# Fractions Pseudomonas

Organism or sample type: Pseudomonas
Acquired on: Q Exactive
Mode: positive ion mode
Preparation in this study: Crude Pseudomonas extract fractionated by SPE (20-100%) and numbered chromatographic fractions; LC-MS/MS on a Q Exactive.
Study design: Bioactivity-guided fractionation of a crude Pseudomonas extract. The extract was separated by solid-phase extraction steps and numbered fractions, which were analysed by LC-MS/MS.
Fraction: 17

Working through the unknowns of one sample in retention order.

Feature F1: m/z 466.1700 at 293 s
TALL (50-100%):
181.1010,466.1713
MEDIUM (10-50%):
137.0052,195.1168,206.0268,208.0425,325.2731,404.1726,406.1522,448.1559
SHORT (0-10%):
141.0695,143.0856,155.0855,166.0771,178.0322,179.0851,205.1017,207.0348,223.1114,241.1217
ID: Small ions: 141.0695 C11H9+. Candidate ion formulas, none certain: C26H28NO5S+ 0.10; C17H33NNaO10S+ 0.09. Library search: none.

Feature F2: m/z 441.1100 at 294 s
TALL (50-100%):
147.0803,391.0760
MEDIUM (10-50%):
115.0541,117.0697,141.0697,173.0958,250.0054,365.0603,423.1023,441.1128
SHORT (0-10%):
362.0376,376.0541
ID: Small ions: 141.0697 C11H9+, 117.0697 C9H9+, 115.0541 C9H7+. No formula scored well. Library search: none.

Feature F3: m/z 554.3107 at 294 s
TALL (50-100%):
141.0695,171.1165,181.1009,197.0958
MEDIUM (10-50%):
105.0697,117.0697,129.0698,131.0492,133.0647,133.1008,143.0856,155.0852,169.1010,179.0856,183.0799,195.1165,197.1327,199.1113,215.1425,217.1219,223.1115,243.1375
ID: Peaks explained: 197.0958 C14H13O+, 181.1009 C14H13+, 171.1165 C13H15+. Likely formula C32H40O7 ([M+NH4]+, ion C32H44NO7+). Confidence 0.77.

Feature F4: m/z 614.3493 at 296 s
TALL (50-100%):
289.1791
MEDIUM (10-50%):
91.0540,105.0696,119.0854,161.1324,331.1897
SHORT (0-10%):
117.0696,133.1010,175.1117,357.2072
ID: Small ions: 161.1324 C12H17+, 133.1010 C10H13+, 119.0854 C9H11+, 105.0696 C8H9+, 91.0540 C7H7+. Candidate ion formulas, none certain: C38H48NO6+ 0.11. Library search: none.

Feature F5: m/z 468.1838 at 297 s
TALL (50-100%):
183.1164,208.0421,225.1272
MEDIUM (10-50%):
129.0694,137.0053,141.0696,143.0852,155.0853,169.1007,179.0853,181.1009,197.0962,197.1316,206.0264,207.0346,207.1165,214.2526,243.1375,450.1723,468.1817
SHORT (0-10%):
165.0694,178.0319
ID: Mass differences fit H2O to 450.1723. Fragments: 225.1272 C16H17O+, 183.1164 C14H15+. Likely formula C26H29NO5S ([M+H]+, ion C26H30NO5S+). Confidence 0.86.

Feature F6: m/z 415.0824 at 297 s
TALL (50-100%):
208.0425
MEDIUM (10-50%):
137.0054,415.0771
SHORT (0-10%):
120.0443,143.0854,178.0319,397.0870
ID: Possibly a dimer of the ion at 208.0425. Candidate ion formulas, none certain: C20H14F3N4OS+ 0.78; C16H19N2O9S+ 0.16. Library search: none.

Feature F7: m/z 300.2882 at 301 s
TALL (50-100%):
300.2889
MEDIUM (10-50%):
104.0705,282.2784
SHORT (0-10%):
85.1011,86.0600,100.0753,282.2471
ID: Mass differences fit H2O to 282.2784. A weak lead: SPB 18:1;O2, C18H37NO2, [M+H]+. Confidence 0.53.

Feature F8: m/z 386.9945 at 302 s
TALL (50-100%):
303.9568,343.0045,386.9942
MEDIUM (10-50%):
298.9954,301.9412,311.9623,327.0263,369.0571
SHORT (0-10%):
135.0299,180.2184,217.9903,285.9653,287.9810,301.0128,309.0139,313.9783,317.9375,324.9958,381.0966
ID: Mass differences fit CO2 to 343.0045, C2H5NO2 to 311.9623. Candidate ion formulas, none certain: C13H11N2O8S2+ 0.73. Top candidate: [M+H]+ of C13H10N2O8S2. Assuming C13H11N2O8S2+: peaks explained: 343.0045 C12H11N2O6S2+, 303.9568 C9H6NO7S2+. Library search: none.

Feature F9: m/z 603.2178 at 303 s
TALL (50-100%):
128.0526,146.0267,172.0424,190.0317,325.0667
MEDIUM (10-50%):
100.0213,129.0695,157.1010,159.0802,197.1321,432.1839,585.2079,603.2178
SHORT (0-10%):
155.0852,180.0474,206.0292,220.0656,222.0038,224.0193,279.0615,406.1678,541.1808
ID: Mass differences fit H2O to 585.2079. Small ions: 157.1010 C12H13+, 155.0852 C12H11+, 129.0695 C10H9+. No formula scored well. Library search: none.

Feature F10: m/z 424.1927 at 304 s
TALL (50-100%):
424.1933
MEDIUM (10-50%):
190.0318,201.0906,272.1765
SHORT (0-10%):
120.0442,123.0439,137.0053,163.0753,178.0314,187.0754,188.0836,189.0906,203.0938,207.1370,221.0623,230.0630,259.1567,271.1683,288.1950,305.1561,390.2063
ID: Mass differences fit H2S to 390.2063. Candidate ion formulas, none certain: C25H30NO3S+ 0.48. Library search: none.

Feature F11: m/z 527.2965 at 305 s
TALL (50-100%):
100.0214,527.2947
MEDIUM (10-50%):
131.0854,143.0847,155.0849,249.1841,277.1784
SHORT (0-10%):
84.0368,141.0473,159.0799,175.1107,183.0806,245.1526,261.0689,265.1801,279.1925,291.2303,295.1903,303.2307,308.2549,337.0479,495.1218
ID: Small ions: 155.0849 C12H11+, 143.0847 C11H11+, 131.0854 C10H11+. No formula scored well. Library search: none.

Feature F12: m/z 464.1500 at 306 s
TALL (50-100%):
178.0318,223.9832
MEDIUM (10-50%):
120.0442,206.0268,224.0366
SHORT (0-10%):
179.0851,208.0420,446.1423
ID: Candidate ion formulas, none certain: C21H26N3O7S+ 0.23; C19H31NO8PS+ 0.10. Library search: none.

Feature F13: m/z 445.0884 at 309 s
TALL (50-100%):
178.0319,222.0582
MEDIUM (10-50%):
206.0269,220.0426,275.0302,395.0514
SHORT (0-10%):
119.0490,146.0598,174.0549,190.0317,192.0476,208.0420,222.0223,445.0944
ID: Candidate ion formulas, none certain: C21H21N2O5S2+ 0.46. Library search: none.

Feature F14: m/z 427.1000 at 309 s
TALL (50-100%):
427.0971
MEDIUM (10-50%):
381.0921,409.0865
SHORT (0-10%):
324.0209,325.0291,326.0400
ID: Candidate ion formulas, none certain: C17H19N2O11+ 0.57. Top candidate: [M+H]+ of C17H18N2O11. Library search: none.

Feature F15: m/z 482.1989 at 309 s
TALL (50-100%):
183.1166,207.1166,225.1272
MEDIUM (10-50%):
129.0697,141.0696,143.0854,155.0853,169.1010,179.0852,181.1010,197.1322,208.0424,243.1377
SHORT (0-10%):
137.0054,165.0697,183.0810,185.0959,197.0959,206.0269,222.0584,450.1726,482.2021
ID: Peaks explained: 225.1272 C16H17O+, 207.1166 C16H15+, 183.1166 C14H15+. Likely formula C27H31NO5S ([M+H]+, ion C27H32NO5S+). Confidence 0.85.

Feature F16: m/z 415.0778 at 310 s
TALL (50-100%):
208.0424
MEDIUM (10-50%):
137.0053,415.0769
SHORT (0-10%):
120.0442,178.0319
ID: Best ion formula, uncertain: C20H19N2O4S2+. Confidence 0.77.

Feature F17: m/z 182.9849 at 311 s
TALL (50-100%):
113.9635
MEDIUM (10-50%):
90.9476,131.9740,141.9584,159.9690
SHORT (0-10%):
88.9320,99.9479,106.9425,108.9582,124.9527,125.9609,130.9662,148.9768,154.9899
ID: Likely iron adduct ion: FeC5H7N2O2+. Confidence 0.91.

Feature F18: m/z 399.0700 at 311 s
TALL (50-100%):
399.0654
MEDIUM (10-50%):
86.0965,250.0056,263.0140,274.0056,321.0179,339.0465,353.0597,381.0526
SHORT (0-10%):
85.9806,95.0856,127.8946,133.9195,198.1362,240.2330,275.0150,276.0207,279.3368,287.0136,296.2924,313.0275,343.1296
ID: Small ions: 95.0856 C7H11+, 86.0965 C5H12N+. Often a marker: 86.0965 (leucine or isoleucine immonium); isomers are possible. No formula scored well. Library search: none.

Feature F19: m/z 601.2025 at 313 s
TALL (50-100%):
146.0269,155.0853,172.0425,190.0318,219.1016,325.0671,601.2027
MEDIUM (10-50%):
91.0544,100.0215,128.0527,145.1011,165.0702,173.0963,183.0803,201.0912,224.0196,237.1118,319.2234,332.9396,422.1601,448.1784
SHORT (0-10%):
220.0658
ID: Small ions: 155.0853 C12H11+, 145.1011 C11H13+, 91.0544 C7H7+. No formula scored well. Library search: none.

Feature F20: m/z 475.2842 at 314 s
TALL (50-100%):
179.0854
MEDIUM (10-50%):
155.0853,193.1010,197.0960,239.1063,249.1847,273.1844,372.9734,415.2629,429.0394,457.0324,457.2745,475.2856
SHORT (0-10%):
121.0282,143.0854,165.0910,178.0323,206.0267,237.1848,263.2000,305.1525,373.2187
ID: Mass differences fit H2O to 457.2745, C2H4O2 to 415.2629. Best ion formula, uncertain: C31H39O4+. Confidence 0.82.

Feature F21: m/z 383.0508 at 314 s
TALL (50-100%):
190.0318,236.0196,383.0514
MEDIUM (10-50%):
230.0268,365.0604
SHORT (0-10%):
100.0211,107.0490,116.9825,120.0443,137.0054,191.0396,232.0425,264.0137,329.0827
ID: Likely formula C19H14N2O3S2 ([M+H]+, ion C19H15N2O3S2+). Confidence 0.84.
Possible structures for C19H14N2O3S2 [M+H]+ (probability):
8% O=C1N=C(c2ccccc2O)SC1Cc1csc(-c2ccccc2O)n1 (in silico)
3% O=C1N=C(c2ccc(O)cc2)SC1Cc1csc(-c2ccc(O)cc2)n1 (in silico)
89% none of these

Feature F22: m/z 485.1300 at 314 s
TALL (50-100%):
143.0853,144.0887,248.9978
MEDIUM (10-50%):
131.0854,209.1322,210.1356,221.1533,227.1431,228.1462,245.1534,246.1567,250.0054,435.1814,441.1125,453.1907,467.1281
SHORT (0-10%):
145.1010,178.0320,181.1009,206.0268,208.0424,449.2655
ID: Small ions: 145.1010 C11H13+, 143.0853 C11H11+, 131.0854 C10H11+. No formula scored well. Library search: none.
